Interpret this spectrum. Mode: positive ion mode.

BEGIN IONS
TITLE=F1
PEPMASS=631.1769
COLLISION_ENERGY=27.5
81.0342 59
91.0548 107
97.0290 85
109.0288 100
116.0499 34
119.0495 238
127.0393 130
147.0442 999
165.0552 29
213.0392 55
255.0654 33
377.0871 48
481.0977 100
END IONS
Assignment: Low-mass fragments fit 127.0393 C6H7O3+, 109.0288 C6H5O2+, 97.0290 C5H5O2+, 91.0548 C7H7+.

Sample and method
Species named by the depositors: Perilla frutescens
Instrument: Q Exactive
Project: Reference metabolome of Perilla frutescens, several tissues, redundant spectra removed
